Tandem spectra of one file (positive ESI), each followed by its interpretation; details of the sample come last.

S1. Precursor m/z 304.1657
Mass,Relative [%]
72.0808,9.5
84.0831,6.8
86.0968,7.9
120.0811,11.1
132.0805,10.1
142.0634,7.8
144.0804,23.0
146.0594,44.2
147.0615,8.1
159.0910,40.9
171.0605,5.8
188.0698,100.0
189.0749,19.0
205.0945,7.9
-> [M+H]+ of C16H21N3O3; a weak lead is Val-trp, CC(C)C(N)C(=O)NC(Cc1c[nH]c2ccccc12)C(=O)O or something close to it. Estimated probability 0.61. It comes off at 2.8 min.
Chance of each structure for C16H21N3O3 [M+H]+: Val-trp, CC(C)C(N)C(=O)NC(Cc1c[nH]c2ccccc12)C(=O)O (61%); 2-(2-aminopentanoylamino)-3-(1H-indol-3-yl)propanoic acid, CCCC(N)C(=O)NC(Cc1c[nH]c2ccccc12)C(=O)O (7%); tryptophylvaline, CC(C)C(NC(=O)C(N)Cc1c[nH]c2ccccc12)C(=O)O (4%); not listed (28%)

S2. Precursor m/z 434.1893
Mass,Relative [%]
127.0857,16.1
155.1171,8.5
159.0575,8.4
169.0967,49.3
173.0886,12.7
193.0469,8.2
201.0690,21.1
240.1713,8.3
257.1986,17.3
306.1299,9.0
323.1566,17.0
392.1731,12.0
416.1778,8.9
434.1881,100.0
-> Precursor loses H2O to 416.1778. Likely formula C17H31N5O4S2 ([M+H]+, ion C17H32N5O4S2+). This scan alone may not settle the call. Estimated probability 0.77. It comes off at 0.5 min.

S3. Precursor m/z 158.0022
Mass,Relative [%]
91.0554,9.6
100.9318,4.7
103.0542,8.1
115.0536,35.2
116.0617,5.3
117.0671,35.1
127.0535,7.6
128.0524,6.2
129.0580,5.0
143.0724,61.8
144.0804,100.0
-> No formula scored well. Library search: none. It comes off at 1.8 min.

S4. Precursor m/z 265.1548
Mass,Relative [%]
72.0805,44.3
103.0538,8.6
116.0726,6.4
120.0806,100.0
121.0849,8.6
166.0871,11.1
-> Assigned ions: 120.0806 C8H10N+, 103.0538 C8H7+, 72.0805 C4H10N+. Likely formula C14H20N2O3 ([M+H]+, ion C14H21N2O3+). Estimated probability 0.98. It comes off at 2.6 min.
Chance of each structure for C14H20N2O3 [M+H]+: Valylphenylalanine, CC(C)C(N)C(=O)NC(Cc1ccccc1)C(=O)O (10%); not listed (90%)

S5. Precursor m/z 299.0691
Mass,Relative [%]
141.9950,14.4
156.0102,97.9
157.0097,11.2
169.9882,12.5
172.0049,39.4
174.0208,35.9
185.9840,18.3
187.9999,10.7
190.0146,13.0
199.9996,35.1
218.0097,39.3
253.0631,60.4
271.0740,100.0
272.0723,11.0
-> Probably not a sample metabolite as such: iron adduct ion, FeC11H19N2O4+. Estimated probability 0.75. It comes off at 0.7 min.

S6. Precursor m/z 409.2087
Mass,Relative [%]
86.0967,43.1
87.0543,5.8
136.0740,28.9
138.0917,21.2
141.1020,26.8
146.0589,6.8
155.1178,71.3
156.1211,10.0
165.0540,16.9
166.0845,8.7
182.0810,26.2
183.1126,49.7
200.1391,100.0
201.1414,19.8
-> Fragment formulas: 200.1391 C9H18N3O2+, 183.1126 C9H15N2O2+, 155.1178 C8H15N2O+, 86.0967 C5H12N+. [M+H]+ of C19H28N4O6; a weak lead is Asn-Leu-Tyr, CC(C)CC(NC(=O)C(N)CC(N)=O)C(=O)NC(Cc1ccc(O)cc1)C(=O)O or something close to it. Estimated probability 0.52. It comes off at 2.7 min.
Chance of each structure for C19H28N4O6 [M+H]+: Asn-Leu-Tyr, CC(C)CC(NC(=O)C(N)CC(N)=O)C(=O)NC(Cc1ccc(O)cc1)C(=O)O (42%); Asn-Ile-Tyr, CCC(C)C(NC(=O)C(N)CC(N)=O)C(=O)NC(Cc1ccc(O)cc1)C(=O)O (10%); not listed (48%)

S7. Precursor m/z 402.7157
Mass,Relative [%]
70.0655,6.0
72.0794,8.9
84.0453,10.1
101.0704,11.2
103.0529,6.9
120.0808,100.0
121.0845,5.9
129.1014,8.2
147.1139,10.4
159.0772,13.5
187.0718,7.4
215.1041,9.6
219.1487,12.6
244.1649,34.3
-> Fragments with one fitting formula: 120.0808 C8H10N+, 101.0704 C4H9N2O+, 70.0655 C4H8N+. Often a marker: 120.0808 (phenylalanine immonium); isomers are possible. No formula scored well. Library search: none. It comes off at 2.5 min.

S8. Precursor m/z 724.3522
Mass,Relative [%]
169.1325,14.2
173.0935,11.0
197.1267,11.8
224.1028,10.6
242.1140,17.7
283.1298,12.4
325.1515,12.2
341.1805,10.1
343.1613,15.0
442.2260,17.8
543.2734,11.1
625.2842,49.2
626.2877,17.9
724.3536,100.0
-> Likely formula C32H49N7O12 ([M+H]+, ion C32H50N7O12+). Estimated probability 0.89. It comes off at 2.6 min.
Chance of each structure for C32H49N7O12 [M+H]+: CC(C)C(N)C(=O)N1CCCC1C(=O)NC(CO)C(=O)NCC(=O)NC(C(=O)NC(C(=O)NC(Cc1ccc(O)cc1)C(=O)O)C(C)O)C(C)O (in silico) (19%); not listed (81%)

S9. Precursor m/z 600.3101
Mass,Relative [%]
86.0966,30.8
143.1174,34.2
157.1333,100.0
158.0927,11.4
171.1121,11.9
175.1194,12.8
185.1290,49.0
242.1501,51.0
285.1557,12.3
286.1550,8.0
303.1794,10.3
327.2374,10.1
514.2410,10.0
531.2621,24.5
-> Fragments with one fitting formula: 157.1333 C8H17N2O+, 143.1174 C7H15N2O+, 86.0966 C5H12N+. Often a marker: 86.0966 (leucine or isoleucine immonium); isomers are possible. No formula scored well. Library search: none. It comes off at 2.7 min.

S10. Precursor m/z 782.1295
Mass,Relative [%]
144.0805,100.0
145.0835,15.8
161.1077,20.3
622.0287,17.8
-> Fragments with one fitting formula: 161.1077 C10H13N2+, 144.0805 C10H10N+. No formula scored well. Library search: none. It comes off at 1.7 min.

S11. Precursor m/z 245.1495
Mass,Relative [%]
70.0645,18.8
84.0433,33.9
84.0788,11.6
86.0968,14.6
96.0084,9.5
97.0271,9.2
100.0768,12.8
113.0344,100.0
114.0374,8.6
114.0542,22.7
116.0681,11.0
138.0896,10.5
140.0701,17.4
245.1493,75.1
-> The ion is C11H21N2O4+. This scan alone may not settle the call. Estimated probability 0.97. It comes off at 0.4 min.

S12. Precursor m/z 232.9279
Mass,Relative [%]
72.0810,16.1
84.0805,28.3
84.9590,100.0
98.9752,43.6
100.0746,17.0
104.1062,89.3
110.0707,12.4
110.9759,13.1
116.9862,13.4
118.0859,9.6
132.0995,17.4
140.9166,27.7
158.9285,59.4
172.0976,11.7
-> Reads as inorganic or metal-containing ion. This scan alone may not settle the call. Estimated probability 0.78. It comes off at 0.2 min.

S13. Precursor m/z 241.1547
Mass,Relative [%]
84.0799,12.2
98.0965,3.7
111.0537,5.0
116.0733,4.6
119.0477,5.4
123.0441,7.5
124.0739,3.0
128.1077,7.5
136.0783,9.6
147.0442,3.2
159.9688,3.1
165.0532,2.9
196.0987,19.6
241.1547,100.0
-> The ion is C12H21N2O3+. This scan alone may not settle the call. It comes off at 0.5 min.

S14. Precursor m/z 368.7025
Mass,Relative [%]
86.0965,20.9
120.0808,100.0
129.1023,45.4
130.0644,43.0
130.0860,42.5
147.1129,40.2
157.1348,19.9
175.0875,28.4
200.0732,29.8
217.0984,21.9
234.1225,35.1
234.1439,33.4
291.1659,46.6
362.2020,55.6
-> Fragments with one fitting formula: 147.1129 C6H15N2O2+, 130.0860 C6H12NO2+, 130.0644 C9H8N+, 129.1023 C6H13N2O+, 120.0808 C8H10N+, 86.0965 C5H12N+. Often a marker: 130.0644 (indole methylene), 120.0808 (phenylalanine immonium), 86.0965 (leucine or isoleucine immonium); isomers are possible. No formula scored well. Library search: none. It comes off at 2.8 min.

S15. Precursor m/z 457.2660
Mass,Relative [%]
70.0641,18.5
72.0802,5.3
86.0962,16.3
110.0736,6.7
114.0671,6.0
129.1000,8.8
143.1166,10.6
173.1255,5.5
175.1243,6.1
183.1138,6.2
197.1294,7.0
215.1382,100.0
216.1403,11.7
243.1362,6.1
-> Ion formula probably C21H37N4O7+. This scan alone may not settle the call. Estimated probability 0.78. It comes off at 2.8 min.

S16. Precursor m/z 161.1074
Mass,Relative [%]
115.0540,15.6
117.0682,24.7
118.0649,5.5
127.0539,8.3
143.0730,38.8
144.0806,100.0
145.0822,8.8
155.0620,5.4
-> Precursor loses NH3 to 144.0806. [M+H]+ of C10H12N2, probably Tryptamine, NCCc1c[nH]c2ccccc12. Likely class: Indoles and derivatives. Estimated probability 0.83. It comes off at 1.7 min.
Chance of each structure for C10H12N2 [M+H]+: Tryptamine, NCCc1c[nH]c2ccccc12 (83%); not listed (17%)

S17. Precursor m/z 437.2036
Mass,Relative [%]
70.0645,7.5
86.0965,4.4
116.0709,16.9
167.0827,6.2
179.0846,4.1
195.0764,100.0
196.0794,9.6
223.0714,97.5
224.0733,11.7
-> Peaks explained: 223.0714 C10H11N2O4+, 195.0764 C9H11N2O3+, 179.0846 C14H11+, 116.0709 C5H10NO2+, 86.0965 C5H12N+, 70.0645 C4H8N+. Ion formula probably C20H29N4O7+. Estimated probability 0.58. It comes off at 2.7 min.

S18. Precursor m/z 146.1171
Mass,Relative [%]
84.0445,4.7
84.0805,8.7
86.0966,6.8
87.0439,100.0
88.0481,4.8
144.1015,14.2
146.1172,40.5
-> Precursor loses C3H9N to 87.0439. Fragments: 87.0439 C4H7O2+, 86.0966 C5H12N+, 84.0805 C5H10N+, 84.0445 C4H6NO+. Tentatively Acetylcholine, CC(=O)OCC[N+](C)(C)C (C7H16NO2, [M]+). Estimated probability 0.57. It comes off at 0.3 min.
Chance of each structure for C7H16NO2 [M]+: Acetylcholine, CC(=O)OCC[N+](C)(C)C (57%); Deoxycarnitine, C[N+](C)(C)CCCC(=O)O (9%); not listed (34%)

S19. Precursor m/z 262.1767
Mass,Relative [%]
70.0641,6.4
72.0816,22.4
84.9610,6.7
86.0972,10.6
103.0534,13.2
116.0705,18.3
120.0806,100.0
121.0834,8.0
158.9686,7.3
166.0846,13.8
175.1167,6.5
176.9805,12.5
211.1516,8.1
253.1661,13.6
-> Fragments with one fitting formula: 116.0705 C5H10NO2+. No formula scored well. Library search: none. It comes off at 2.6 min.

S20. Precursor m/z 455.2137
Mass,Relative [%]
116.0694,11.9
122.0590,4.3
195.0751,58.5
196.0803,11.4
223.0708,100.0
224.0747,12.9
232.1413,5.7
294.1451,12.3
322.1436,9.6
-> Ion formula probably C20H31N4O8+. This ion alone may not settle the call. Estimated probability 0.51. It comes off at 2.5 min.

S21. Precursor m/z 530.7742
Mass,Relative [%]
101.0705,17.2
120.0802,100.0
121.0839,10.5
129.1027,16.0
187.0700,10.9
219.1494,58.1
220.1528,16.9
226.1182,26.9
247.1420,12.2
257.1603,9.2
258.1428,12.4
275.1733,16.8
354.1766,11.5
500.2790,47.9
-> Fragments with one fitting formula: 120.0802 C8H10N+, 101.0705 C4H9N2O+. Often a marker: 120.0802 (phenylalanine immonium); isomers are possible. No formula scored well. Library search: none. It comes off at 2.5 min.

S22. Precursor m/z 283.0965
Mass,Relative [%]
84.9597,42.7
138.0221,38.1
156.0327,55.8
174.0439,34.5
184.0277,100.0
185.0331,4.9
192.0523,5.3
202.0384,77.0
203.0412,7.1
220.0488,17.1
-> Probably not a sample metabolite as such: calcium adduct ion, CaC11H19N2O4+. Estimated probability 0.78. It comes off at 0.6 min.

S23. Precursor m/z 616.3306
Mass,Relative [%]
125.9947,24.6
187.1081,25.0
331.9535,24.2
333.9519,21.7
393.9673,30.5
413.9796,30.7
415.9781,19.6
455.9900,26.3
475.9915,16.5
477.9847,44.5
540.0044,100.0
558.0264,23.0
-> Ion formula probably C26H46N7O10+. This scan alone may not settle the call. Much of the strong signal is not assigned to this ion. It comes off at 2.8 min.

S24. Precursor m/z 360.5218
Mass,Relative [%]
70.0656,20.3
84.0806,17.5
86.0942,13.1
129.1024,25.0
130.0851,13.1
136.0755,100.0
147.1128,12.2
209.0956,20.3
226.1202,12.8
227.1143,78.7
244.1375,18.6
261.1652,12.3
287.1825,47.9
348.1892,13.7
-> Fragments with one fitting formula: 147.1128 C6H15N2O2+, 136.0755 C8H10NO+, 129.1024 C6H13N2O+, 84.0806 C5H10N+, 70.0656 C4H8N+. Often a marker: 136.0755 (tyrosine immonium), 84.0806 (lysine or pipecolate immonium), 70.0656 (proline immonium); isomers are possible. No formula scored well. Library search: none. It comes off at 2.3 min.

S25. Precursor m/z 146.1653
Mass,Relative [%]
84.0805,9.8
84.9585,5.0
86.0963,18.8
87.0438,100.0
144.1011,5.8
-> The ion is C7H20N3+. Much of the strong signal is not assigned to this ion. It comes off at 0.2 min.

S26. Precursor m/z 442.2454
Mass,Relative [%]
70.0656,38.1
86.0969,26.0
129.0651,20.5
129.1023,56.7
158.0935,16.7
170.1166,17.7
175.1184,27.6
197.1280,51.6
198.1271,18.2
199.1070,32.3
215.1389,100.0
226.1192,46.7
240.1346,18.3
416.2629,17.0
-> Fragments with one fitting formula: 129.1023 C6H13N2O+, 129.0651 C5H9N2O2+, 86.0969 C5H12N+, 70.0656 C4H8N+. Often a marker: 86.0969 (leucine or isoleucine immonium), 70.0656 (proline immonium); isomers are possible. Ranked ion formulas (unconfirmed): C23H32N5O4+ 0.19. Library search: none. It comes off at 2.7 min.

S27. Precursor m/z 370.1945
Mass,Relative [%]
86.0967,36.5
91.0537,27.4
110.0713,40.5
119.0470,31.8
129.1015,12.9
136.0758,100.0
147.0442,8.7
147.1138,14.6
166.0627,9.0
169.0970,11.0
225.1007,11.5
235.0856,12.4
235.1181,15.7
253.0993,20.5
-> Fragments with one fitting formula: 169.0970 C8H13N2O2+, 136.0758 C8H10NO+, 110.0713 C5H8N3+, 91.0537 C7H7+, 86.0967 C5H12N+. Often a marker: 136.0758 (tyrosine immonium), 110.0713 (histidine immonium), 91.0537 (benzyl or tropylium); isomers are possible. No formula scored well. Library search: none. It comes off at 2.7 min.

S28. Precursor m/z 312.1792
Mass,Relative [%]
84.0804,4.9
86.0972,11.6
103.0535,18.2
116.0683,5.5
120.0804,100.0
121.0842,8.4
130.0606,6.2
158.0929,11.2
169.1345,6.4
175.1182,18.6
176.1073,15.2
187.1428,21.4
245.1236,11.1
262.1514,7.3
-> Fragments with one fitting formula: 120.0804 C8H10N+, 103.0535 C8H7+. Often a marker: 120.0804 (phenylalanine immonium); isomers are possible. No formula scored well. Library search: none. It comes off at 2.8 min.

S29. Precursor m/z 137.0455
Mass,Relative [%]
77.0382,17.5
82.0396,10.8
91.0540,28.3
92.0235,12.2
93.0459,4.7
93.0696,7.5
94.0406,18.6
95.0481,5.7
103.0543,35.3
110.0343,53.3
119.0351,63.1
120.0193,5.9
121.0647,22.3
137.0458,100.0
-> Precursor loses H2O to 119.0351, HCN to 110.0343, HNCO to 94.0406, CH3NO to 92.0235. [M+H]+ of C5H4N4O, probably Hypoxanthine, Oc1ncnc2nc[nH]c12. Estimated probability 0.82. It comes off at 0.3 min.
Chance of each structure for C5H4N4O [M+H]+: Hypoxanthine, Oc1ncnc2nc[nH]c12 (82%); Allopurinol, Oc1ncnc2n[nH]cc12 (5%); not listed (13%)

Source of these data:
Species: Acinonyx jubatus
Acquired on: maXis
Health: healthy
Time: DAY 17
Method: C18 positive ESI maXis
Material: feces
Title: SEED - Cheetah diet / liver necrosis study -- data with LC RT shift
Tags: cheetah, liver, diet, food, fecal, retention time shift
